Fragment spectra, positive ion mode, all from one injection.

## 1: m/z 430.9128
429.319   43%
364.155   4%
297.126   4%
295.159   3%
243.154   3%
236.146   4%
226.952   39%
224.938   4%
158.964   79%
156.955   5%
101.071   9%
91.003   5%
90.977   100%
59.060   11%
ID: Likely salt cluster ion: C6H6O12Na7+. (p = 0.84). Retention time: 1636 s.

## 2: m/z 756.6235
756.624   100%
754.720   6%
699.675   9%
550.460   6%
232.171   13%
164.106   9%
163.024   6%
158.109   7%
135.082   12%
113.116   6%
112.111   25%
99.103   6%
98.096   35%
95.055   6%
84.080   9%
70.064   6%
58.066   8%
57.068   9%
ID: Small ions: 98.096 C6H12N+, 84.080 C5H10N+, 58.066 C3H8N+. Retention time: 1635 s.

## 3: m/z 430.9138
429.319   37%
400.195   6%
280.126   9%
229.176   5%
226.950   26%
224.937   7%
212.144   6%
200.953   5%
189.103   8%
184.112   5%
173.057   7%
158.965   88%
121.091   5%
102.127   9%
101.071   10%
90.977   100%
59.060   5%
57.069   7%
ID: Likely inorganic or metal-containing ion. (p = 0.80). Retention time: 1631 s.

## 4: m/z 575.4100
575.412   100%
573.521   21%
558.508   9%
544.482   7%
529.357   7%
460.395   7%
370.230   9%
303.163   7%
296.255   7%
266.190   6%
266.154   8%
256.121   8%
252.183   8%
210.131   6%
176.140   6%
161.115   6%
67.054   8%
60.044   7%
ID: Small ions: 67.054 C5H7+, 60.044 C2H6NO+. Retention time: 1634 s.

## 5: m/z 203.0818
203.084   34% <C11H11N2O2+ (precursor)>
191.006   11%
186.076   12%
185.071   100% <C11H9N2O+>
184.893   6%
167.061   7% <C11H7N2+>
156.070   6%
155.058   8%
130.048   11%
128.049   6% <C9H6N+>
117.054   10%
106.066   24% <C7H8N+>
104.059   5%
66.034   14% <C4H4N+>
62.980   12%
57.031   15%
ID: Tentatively Vasicinone, O=c1c2ccccc2nc2n1CCC2O or a related isomer (C11H10N2O2, [M+H]+). (p = 0.63). Retention time: 1636 s.
Chance of each structure for C11H10N2O2 [M+H]+: Vasicinone, O=c1c2ccccc2nc2n1CCC2O (0.43); 5,8-diaminonaphthalene-1-carboxylic acid, Nc1ccc(N)c2c(C(=O)O)cccc12 (0.03); not listed (0.54)

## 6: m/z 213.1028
213.102   100% <C13H13N2O+ (precursor)>
198.079   49% <C12H10N2O+•>
170.083   26% <C11H10N2+•>
169.075   59% <C11H9N2+>
168.070   5%
155.061   12% <C10H7N2+>
145.084   5%
144.080   13% <C10H10N+>
144.069   5%
143.073   7% <C10H9N+•>
142.066   6% <C10H8N+>
135.102   6%
127.111   4%
109.011   4%
103.054   9% <C8H7+>
93.057   6%
80.946   6%
58.064   5% <C3H8N+>
ID: Likely Harmine, COc1ccc2c(c1)[nH]c1c(C)nccc12 (C13H12N2O, [M+H]+). (p = 0.84). Retention time: 1634 s.
Chance of each structure for C13H12N2O [M+H]+: Harmine, COc1ccc2c(c1)[nH]c1c(C)nccc12 (0.84); not listed (0.16)

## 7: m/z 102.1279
102.128   100% <C6H16N+ (precursor)>
74.096   22% <C4H12N+>
73.091   1%
72.080   9% <C4H10N+>
60.080   1% <C3H10N+>
60.062   1%
59.060   11%
58.065   23% <C3H8N+>
46.065   1% <C2H8N+>
ID: Likely Triethylamine, CCN(CC)CC (C6H15N, [M+H]+). (p = 0.74). Retention time: 1635 s.
Chance of each structure for C6H15N [M+H]+: Triethylamine, CCN(CC)CC (0.74); not listed (0.26)

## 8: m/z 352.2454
279.041   4%
277.142   4%
253.105   4%
219.150   4%
211.111   4%
210.109   5%
194.115   33% <C9H17NNaO2+>
193.079   4%
165.115   9%
157.090   4%
150.088   5% <C7H13NNaO+>
136.073   5% <C6H11NNaO+>
109.049   6% <C3H9O4+>
108.042   8% <C4H7NNaO+>
98.098   4%
94.027   19% <C3H5NNaO+>
81.018   100% <CH5O4+>
53.038   4% <C4H5+>
ID: Ion C18H35NNaO4+, likely [M+Na]+ of C18H35NO4; structure open. (p = 0.74). Retention time: 1636 s.
Chance of each structure for C18H35NO4 [M+Na]+: CCCCCCCCC1OOC(CCCCCCCC(N)=O)O1 (in silico) (0.19); not listed (0.81)

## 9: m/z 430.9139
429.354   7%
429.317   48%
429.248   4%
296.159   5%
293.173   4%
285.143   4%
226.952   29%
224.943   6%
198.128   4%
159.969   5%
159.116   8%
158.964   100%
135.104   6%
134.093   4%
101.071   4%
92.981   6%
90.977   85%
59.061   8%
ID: Likely inorganic or metal-containing ion. (p = 0.80). Retention time: 1634 s.

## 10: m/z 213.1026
213.103   100% <C13H13N2O+ (precursor)>
199.082   6%
198.078   27% <C12H10N2O+•>
196.112   3%
180.079   3%
174.128   3%
172.114   3%
171.088   3%
170.101   2%
170.084   15% <C11H10N2+•>
169.077   33% <C11H9N2+>
168.065   5%
155.061   7% <C10H7N2+>
144.079   2%
129.048   2%
115.051   2%
93.067   2%
86.096   3%
ID: Likely Harmine, COc1ccc2c(c1)[nH]c1c(C)nccc12 (C13H12N2O, [M+H]+). A better scan would help confirm this. (p = 0.70). Retention time: 1633 s.
Chance of each structure for C13H12N2O [M+H]+: Harmine, COc1ccc2c(c1)[nH]c1c(C)nccc12 (0.70); 4-Methoxy-1-methyl-9h-pyrido[3,4-b]indole, COc1cnc(C)c2[nH]c3ccccc3c12 (0.06); not listed (0.24)

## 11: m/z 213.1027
213.101   100% <C13H13N2O+ (precursor)>
199.080   6%
198.078   35% <C12H10N2O+•>
171.106   4%
171.086   5%
170.082   25%
169.077   60% <C11H9N2+>
168.066   7%
152.067   5%
144.081   4% <C10H10N+>
144.068   4%
129.055   3%
129.044   4%
124.112   8%
121.053   3%
115.055   3% <C9H7+>
111.037   6%
ID: [M+H]+ of C13H12N2O; best candidate, uncertain: Harmine, COc1ccc2c(c1)[nH]c1c(C)nccc12. A better scan would help confirm this. (p = 0.70). Retention time: 1632 s.
Chance of each structure for C13H12N2O [M+H]+: Harmine, COc1ccc2c(c1)[nH]c1c(C)nccc12 (0.70); 4-Methoxy-1-methyl-9h-pyrido[3,4-b]indole, COc1cnc(C)c2[nH]c3ccccc3c12 (0.06); not listed (0.24)

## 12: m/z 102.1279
102.128   100% <C6H16N+ (precursor)>
74.096   43% <C4H12N+>
60.062   2%
59.074   2%
59.060   10%
58.065   23% <C3H8N+>
46.065   3% <C2H8N+>
ID: Likely Triethylamine, CCN(CC)CC (C6H15N, [M+H]+). (p = 0.73). Retention time: 1635 s.
Chance of each structure for C6H15N [M+H]+: Triethylamine, CCN(CC)CC (0.73); not listed (0.27)

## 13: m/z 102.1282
102.128   100% <C6H16N+ (precursor)>
75.099   2%
74.096   27% <C4H12N+>
73.087   1%
72.080   8% <C4H10N+>
60.043   1%
59.060   20%
58.065   19% <C3H8N+>
46.064   1%
ID: [M+H]+ of C6H15N; best candidate, uncertain: Triethylamine, CCN(CC)CC. Class: Organonitrogen compounds. A better scan would help confirm this. (p = 0.57). Retention time: 1636 s.
Chance of each structure for C6H15N [M+H]+: Triethylamine, CCN(CC)CC (0.57); not listed (0.43)

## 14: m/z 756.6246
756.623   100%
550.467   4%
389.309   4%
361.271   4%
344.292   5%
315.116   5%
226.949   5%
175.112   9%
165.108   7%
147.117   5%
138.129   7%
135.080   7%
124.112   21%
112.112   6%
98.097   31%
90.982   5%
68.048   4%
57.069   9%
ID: Small ions: 147.117 C11H15+, 124.112 C8H14N+, 112.112 C7H14N+, 98.097 C6H12N+. Retention time: 1636 s.

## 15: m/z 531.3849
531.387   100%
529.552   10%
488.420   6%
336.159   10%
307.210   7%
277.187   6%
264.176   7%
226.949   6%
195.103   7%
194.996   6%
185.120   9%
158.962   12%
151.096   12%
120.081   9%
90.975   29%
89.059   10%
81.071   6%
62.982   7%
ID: Small ions: 120.081 C8H10N+. Retention time: 1632 s.

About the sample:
Sample origin: Pseudomonas aeruginosa
Instrument: timsTOF Pro
Material: bacterial cell pellet
Method: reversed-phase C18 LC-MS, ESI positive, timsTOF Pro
Strain: isolate ESP088
Medium: LB medium
Time: grown to OD600 about 2
Extract: methanol
Study: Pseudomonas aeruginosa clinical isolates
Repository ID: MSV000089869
